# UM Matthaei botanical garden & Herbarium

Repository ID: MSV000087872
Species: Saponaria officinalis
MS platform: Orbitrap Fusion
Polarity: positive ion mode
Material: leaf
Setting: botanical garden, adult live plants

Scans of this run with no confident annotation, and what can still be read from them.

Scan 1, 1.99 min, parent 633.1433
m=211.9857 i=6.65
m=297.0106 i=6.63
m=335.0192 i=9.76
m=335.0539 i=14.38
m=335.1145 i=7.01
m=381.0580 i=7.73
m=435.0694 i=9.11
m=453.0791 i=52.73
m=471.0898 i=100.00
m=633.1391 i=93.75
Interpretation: Tentatively Lutonarin, O=c1cc(-c2ccc(O)c(O)c2)oc2cc(OC3OC(CO)C(O)C(O)C3O)c(C3OC(CO)C(O)C(O)C3O)c(O)c12 or a related isomer (C27H30O16, [M+Na]+). Class: Flavonoids.
Candidates for C27H30O16 [M+Na]+, with the chance of each: Lutonarin, O=c1cc(-c2ccc(O)c(O)c2)oc2cc(OC3OC(CO)C(O)C(O)C3O)c(C3OC(CO)C(O)C(O)C3O)c(O)c12 (0.19); Meloside L, O=c1cc(-c2ccc(O)c(O)c2)oc2cc(O)c(C3OC(CO)C(O)C(O)C3OC3OC(CO)C(O)C(O)C3O)c(O)c12 (0.06); 2''-O-Galactopyranosylorientin, O=c1cc(-c2ccc(O)c(O)c2)oc2c(C3OC(CO)C(O)C(O)C3OC3OC(CO)C(O)C(O)C3O)c(O)cc(O)c12 (0.04); something else (0.71)

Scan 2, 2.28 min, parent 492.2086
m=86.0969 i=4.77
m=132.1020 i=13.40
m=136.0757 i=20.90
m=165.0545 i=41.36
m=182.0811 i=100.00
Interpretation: Best ion formula, uncertain: C22H30N5O8+. Another ion of the same compound would help confirm this.

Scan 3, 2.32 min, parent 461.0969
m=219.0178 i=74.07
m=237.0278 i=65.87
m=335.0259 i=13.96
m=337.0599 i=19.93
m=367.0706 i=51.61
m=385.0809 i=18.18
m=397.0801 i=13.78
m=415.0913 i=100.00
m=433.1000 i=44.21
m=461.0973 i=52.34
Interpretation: Likely metal adduct ion.

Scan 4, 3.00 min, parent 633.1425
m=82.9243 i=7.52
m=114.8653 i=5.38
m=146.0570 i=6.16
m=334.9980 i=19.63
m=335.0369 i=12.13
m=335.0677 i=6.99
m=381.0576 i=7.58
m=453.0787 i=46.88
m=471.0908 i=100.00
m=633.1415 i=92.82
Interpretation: Tentatively Lutonarin, O=c1cc(-c2ccc(O)c(O)c2)oc2cc(OC3OC(CO)C(O)C(O)C3O)c(C3OC(CO)C(O)C(O)C3O)c(O)c12 or a related isomer (C27H30O16, [M+Na]+).
Candidates for C27H30O16 [M+Na]+, with the chance of each: Lutonarin, O=c1cc(-c2ccc(O)c(O)c2)oc2cc(OC3OC(CO)C(O)C(O)C3O)c(C3OC(CO)C(O)C(O)C3O)c(O)c12 (0.19); Meloside L, O=c1cc(-c2ccc(O)c(O)c2)oc2cc(O)c(C3OC(CO)C(O)C(O)C3OC3OC(CO)C(O)C(O)C3O)c(O)c12 (0.06); 2''-O-Galactopyranosylorientin, O=c1cc(-c2ccc(O)c(O)c2)oc2c(C3OC(CO)C(O)C(O)C3OC3OC(CO)C(O)C(O)C3O)c(O)cc(O)c12 (0.04); something else (0.71)

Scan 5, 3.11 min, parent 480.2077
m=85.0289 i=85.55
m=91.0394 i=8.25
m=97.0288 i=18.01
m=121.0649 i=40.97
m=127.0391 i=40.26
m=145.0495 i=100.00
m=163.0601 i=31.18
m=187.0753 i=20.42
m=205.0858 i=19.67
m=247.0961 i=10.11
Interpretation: Tentatively OCC1OC(OCCc2ccc(OC3OC(CO)C(O)C(O)C3O)cc2)C(O)C(O)C1O or a related isomer (C20H30O12, [M+NH4]+).

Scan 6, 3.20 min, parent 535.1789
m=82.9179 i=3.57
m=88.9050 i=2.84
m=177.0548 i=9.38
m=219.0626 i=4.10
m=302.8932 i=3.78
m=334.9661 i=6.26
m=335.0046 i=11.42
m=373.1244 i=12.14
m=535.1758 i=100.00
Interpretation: Ion formula C24H32NaO12+; adduct and structure open.

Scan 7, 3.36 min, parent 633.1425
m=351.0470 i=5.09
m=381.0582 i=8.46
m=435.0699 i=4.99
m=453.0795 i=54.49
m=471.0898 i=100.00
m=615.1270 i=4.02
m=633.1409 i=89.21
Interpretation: Main product ions: 471.0898 C21H20NaO11+, 453.0795 C21H18NaO10+. Tentatively Lutonarin, O=c1cc(-c2ccc(O)c(O)c2)oc2cc(OC3OC(CO)C(O)C(O)C3O)c(C3OC(CO)C(O)C(O)C3O)c(O)c12 or a related isomer (C27H30O16, [M+Na]+). Class: Flavonoids.
Candidates for C27H30O16 [M+Na]+, with the chance of each: Lutonarin, O=c1cc(-c2ccc(O)c(O)c2)oc2cc(OC3OC(CO)C(O)C(O)C3O)c(C3OC(CO)C(O)C(O)C3O)c(O)c12 (0.20); Meloside L, O=c1cc(-c2ccc(O)c(O)c2)oc2cc(O)c(C3OC(CO)C(O)C(O)C3OC3OC(CO)C(O)C(O)C3O)c(O)c12 (0.06); 2''-O-Galactopyranosylorientin, O=c1cc(-c2ccc(O)c(O)c2)oc2c(C3OC(CO)C(O)C(O)C3OC3OC(CO)C(O)C(O)C3O)c(O)cc(O)c12 (0.04); something else (0.70)

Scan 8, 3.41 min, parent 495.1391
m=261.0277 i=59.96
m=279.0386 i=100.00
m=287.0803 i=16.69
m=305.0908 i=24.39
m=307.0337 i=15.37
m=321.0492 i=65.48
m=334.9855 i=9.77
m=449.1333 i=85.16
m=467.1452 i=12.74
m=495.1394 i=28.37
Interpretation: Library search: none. No formula scored well. Mass differences fit CO to 467.1452, CH2O2 to 449.1333.

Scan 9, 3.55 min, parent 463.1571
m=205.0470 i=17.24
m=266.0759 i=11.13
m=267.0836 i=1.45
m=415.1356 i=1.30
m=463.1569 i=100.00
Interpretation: [M+Na]+ of C21H28O10; best candidate, uncertain: COc1cc(C(O)C(CO)Oc2c(OC)cc(C(O)C(O)CO)cc2OC)ccc1O.
Candidates for C21H28O10 [M+Na]+, with the chance of each: COc1cc(C(O)C(CO)Oc2c(OC)cc(C(O)C(O)CO)cc2OC)ccc1O (0.61); something else (0.39)

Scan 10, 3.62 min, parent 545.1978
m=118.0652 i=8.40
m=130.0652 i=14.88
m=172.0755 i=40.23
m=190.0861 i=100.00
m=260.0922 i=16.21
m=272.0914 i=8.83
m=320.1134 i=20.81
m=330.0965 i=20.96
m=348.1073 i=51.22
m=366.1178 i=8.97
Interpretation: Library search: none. No formula scored well. Low-mass fragments fit 130.0652 C9H8N+, 118.0652 C8H8N+.

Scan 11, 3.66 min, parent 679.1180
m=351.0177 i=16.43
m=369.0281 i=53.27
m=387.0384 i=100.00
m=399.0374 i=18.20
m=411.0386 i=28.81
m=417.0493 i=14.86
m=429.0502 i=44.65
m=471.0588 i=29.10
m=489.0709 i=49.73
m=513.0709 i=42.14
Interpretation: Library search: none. Formula candidates: C20H32NaO24+, score 0.25; C26H31O19S+, score 0.08.

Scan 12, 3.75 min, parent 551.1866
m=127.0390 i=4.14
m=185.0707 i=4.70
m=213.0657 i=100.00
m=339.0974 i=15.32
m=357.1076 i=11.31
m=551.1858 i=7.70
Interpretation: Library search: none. Formula candidates: C25H31N2O12+, score 0.44; C17H35N4O14S+, score 0.10.

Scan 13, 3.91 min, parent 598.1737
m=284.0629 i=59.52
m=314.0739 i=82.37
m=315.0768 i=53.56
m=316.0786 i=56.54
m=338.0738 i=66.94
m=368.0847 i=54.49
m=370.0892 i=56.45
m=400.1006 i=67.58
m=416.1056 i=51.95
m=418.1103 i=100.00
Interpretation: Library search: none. No formula scored well. Mass differences fit C6H12O6 to 418.1103.

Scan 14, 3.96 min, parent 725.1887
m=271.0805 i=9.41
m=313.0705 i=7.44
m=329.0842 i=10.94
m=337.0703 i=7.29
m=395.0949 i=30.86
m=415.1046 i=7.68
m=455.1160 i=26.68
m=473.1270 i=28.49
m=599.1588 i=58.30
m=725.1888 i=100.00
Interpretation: Fragments: 599.1588 C24H32NaO16+, 473.1270 C18H26NaO13+, 455.1160 C18H24NaO12+, 395.0949 C16H20NaO10+. Likely formula C30H38O19 ([M+Na]+, ion C30H38NaO19+).
Candidates for C30H38O19 [M+Na]+, with the chance of each: Cc1occc(=O)c1OC1OC(COC(=O)CC(C)(O)CC(=O)OCC2OC(Oc3c(C)occc3=O)C(O)C(O)C2O)C(O)C(O)C1O (in silico) (0.16); something else (0.84)

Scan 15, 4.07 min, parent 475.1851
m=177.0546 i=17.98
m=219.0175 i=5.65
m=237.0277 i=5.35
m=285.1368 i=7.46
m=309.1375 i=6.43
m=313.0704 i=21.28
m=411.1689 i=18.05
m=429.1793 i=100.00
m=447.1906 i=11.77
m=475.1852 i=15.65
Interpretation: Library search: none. No formula scored well. Mass differences fit CO to 447.1906, CH2O2 to 429.1793, CH2O2 + H2O to 411.1689.

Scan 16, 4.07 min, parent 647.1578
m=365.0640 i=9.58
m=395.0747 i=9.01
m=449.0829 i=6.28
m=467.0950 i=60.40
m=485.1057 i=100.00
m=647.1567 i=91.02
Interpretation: Likely formula C28H32O16 ([M+Na]+, ion C28H32NaO16+).
Candidates for C28H32O16 [M+Na]+, with the chance of each: 7-O-glucosylisoscoparin, COc1cc(-c2cc(=O)c3c(O)c(C4OC(CO)C(O)C(O)C4O)c(OC4OC(CO)C(O)C(O)C4O)cc3o2)ccc1O (0.10); Isoscoparin 2''-O-glucoside, COc1cc(-c2cc(=O)c3c(O)c(C4OC(CO)C(O)C(O)C4OC4OC(CO)C(O)C(O)C4O)c(O)cc3o2)ccc1O (0.03); something else (0.87)

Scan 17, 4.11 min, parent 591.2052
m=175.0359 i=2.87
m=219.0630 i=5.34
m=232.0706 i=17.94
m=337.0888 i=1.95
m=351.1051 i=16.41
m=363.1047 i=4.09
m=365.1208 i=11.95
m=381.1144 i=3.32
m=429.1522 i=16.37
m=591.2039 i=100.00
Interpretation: Tentatively Citrusin B, COc1cc(C(O)C(CO)Oc2c(OC)cc(C=CCO)cc2OC)ccc1OC1OC(CO)C(O)C(O)C1O or a related isomer (C27H36O13, [M+Na]+). Class: Lignan glycosides.
Candidates for C27H36O13 [M+Na]+, with the chance of each: Citrusin B, COc1cc(C(O)C(CO)Oc2c(OC)cc(C=CCO)cc2OC)ccc1OC1OC(CO)C(O)C(O)C1O (0.60); something else (0.40)

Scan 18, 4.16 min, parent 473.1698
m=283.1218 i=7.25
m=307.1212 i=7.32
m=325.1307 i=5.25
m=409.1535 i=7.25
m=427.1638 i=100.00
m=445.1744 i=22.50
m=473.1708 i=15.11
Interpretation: Likely metal adduct ion.

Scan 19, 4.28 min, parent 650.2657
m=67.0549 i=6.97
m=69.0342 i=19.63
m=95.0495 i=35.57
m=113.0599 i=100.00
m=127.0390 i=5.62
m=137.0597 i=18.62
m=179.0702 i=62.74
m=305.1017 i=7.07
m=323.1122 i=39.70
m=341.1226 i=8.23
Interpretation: Fragment formulas: 179.0702 C10H11O3+, 113.0599 C6H9O2+. Likely formula C28H40O16 ([M+NH4]+, ion C28H44NO16+).

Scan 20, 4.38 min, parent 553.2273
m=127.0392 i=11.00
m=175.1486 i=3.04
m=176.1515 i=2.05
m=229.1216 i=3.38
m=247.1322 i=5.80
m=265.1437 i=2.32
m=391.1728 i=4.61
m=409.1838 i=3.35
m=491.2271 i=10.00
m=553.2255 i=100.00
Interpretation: Best ion formula, uncertain: C25H38NaO12+. Another ion of the same compound would help confirm this.

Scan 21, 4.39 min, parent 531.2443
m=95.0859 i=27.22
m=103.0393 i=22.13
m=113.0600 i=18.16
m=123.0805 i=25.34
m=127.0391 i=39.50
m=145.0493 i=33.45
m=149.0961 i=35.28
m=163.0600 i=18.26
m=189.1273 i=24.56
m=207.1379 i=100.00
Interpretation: Likely formula C25H38O12 ([M+H]+, ion C25H39O12+).

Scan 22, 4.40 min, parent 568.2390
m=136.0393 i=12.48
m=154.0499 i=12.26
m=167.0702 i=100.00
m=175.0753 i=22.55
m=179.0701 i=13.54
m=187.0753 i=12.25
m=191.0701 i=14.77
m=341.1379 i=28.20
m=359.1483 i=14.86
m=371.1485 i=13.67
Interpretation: Tentatively Scorzonoside, COc1cc(C2Oc3c(OC)cc(C=CCO)cc3C2CO)cc(OC)c1OC1OC(CO)C(O)C(O)C1O or a related isomer (C27H34O12, [M+NH4]+).
Candidates for C27H34O12 [M+NH4]+, with the chance of each: Scorzonoside, COc1cc(C2Oc3c(OC)cc(C=CCO)cc3C2CO)cc(OC)c1OC1OC(CO)C(O)C(O)C1O (0.13); COc1cc(C2Oc3c(OC)cc(C=CCO)cc3C2COC2OC(CO)C(O)C(O)C2O)cc(OC)c1O (0.04); something else (0.83)

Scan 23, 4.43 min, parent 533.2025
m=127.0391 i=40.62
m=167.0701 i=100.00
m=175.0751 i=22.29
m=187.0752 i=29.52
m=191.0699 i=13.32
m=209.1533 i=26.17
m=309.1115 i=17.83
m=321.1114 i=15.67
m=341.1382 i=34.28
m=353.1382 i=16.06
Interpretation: Fragment formulas: 341.1382 C20H21O5+, 209.1533 C13H21O2+, 187.0752 C12H11O2+, 167.0701 C9H11O3+. Tentatively COc1cc(C2Oc3c(OC)cc(C=CCO)cc3C2COC2OC(CO)C(O)C(O)C2O)cc(OC)c1O or a related isomer (C27H34O12, [M+H-H2O]+). Class: 2-arylbenzofuran flavonoids.

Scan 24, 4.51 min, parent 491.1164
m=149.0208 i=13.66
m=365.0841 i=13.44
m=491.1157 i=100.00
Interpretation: Ion formula C21H24NaO12+; adduct and structure open.

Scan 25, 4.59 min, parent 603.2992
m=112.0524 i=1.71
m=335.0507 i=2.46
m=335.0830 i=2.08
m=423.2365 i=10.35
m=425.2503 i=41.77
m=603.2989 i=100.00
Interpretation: Likely formula C27H48O13 ([M+Na]+, ion C27H48NaO13+). A better scan would help confirm this.
Candidates for C27H48O13 [M+Na]+, with the chance of each: C=CC(C)(CCC=C(C)CCC(OC1OC(CO)C(O)C(O)C1O)C(C)(C)O)OC1OC(CO)C(O)C(O)C1O (in silico) (0.11); C=CC(C)(CCC=C(C)CCC(O)C(C)(C)OC1OC(CO)C(O)C(O)C1O)OC1OC(CO)C(O)C(O)C1O (in silico) (0.04); something else (0.85)

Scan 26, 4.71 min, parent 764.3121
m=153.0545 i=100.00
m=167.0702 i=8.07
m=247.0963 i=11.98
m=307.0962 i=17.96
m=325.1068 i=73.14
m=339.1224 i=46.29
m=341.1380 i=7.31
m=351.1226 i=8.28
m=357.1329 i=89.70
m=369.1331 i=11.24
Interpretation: Peaks explained: 357.1329 C20H21O6+, 339.1224 C20H19O5+, 325.1068 C19H17O5+, 307.0962 C19H15O4+, 247.0963 C14H15O4+, 153.0545 C8H9O3+. Tentatively COc1cc(C(O)C(CO)Oc2c(OC)cc(C3Oc4c(OC)cc(C=CCO)cc4C3COC3OC(CO)C(O)C(O)C3O)cc2OC)ccc1O or a related isomer (C37H46O16, [M+NH4]+).
Candidates for C37H46O16 [M+NH4]+, with the chance of each: COc1cc(C(O)C(CO)Oc2c(OC)cc(C3Oc4c(OC)cc(C=CCO)cc4C3COC3OC(CO)C(O)C(O)C3O)cc2OC)ccc1O (0.13); COc1cc(C(O)C(CO)Oc2c(OC)cc(C3Oc4c(OC)cc(C=CCO)cc4C3CO)cc2OC)ccc1OC1OC(CO)C(O)C(O)C1O (in silico) (0.03); something else (0.84)

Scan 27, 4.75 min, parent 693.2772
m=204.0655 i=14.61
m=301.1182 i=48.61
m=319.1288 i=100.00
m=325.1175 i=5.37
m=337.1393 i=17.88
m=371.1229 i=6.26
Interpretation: Assigned ions: 371.1229 C19H19N2O6+, 337.1393 C16H21N2O6+, 325.1175 C18H17N2O4+, 319.1288 C16H19N2O5+, 301.1182 C16H17N2O4+, 204.0655 C11H10NO3+. Likely formula C35H40N4O11 ([M+H]+, ion C35H41N4O11+). Class: Tetrapyrroles and derivatives.
Candidates for C35H40N4O11 [M+H]+, with the chance of each: COC(=O)C1C(=O)c2c([nH]c(Cc3[nH]c(C=O)c(C)c3CCO)c2C)C1c1[nH]c(C=C2NC(=O)C(C(O)CO)=C2CO)c(C)c1CCC(=O)O (in silico) (0.11); something else (0.89)

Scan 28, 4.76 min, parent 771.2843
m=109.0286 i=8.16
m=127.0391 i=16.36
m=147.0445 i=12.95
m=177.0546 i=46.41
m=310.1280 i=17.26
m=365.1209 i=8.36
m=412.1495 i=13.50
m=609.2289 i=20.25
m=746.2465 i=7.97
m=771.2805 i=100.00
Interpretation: Best ion formula, uncertain: C37H48NaO16+. A better scan would help confirm this.

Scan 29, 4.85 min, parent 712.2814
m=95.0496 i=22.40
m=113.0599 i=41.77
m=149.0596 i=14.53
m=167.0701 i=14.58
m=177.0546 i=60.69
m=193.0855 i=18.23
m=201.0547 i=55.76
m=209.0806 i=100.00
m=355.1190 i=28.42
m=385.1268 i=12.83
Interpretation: Likely formula C33H42O16 ([M+NH4]+, ion C33H46NO16+).
Candidates for C33H42O16 [M+NH4]+, with the chance of each: Calcaride D, COc1cc(O)c(C(=O)OC(C)CC(=O)O)c(CC(C)OC(=O)CC(C)OC(=O)c2c(O)cc(O)cc2CC(C)OC(=O)CC(O)CO)c1 (0.13); COC(=O)CC(C)OC(=O)c1cc(O)c(O)cc1CC(C)OC(=O)CC(C)OC(=O)c1c(O)cc(O)cc1CC(C)OC(=O)CC(O)CO (0.05); something else (0.82)

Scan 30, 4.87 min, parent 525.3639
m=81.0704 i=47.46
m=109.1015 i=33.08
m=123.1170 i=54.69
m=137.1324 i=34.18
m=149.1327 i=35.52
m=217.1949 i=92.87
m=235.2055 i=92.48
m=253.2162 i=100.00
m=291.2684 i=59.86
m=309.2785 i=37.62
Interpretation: Likely formula C26H52O10 ([M+H]+, ion C26H53O10+). A better scan would help confirm this.
